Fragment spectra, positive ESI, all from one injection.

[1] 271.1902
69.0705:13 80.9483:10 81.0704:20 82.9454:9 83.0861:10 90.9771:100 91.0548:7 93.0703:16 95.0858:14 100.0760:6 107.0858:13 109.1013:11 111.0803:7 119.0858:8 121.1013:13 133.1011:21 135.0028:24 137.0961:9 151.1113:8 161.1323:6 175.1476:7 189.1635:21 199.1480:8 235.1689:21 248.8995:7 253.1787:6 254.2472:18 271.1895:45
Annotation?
Neutral losses: 2 H2O to 235.1689. Likely formula C15H26O4 ([M+H]+, ion C15H27O4+). It comes off at 4.6 min.

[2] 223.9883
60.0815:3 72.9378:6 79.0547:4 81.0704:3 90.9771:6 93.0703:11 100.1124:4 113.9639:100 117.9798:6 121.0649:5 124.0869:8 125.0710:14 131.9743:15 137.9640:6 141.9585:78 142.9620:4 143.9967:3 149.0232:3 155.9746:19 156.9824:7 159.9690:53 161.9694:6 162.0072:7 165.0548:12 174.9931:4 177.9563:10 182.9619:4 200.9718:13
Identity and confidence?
Reads as inorganic or metal-containing ion. It comes off at 4.6 min.

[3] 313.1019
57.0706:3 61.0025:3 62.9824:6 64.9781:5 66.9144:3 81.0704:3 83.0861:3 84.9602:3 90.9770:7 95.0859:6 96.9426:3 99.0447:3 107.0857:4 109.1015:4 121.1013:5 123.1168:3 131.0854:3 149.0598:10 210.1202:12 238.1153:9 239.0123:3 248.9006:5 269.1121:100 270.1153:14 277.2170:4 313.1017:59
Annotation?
Neutral losses: CO2 to 269.1121. Low-mass fragments fit 95.0859 C7H11+. It comes off at 4.5 min.

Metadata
Organism: Homo sapiens
Mass spectrometer: Q Exactive
Material: blood plasma
Title: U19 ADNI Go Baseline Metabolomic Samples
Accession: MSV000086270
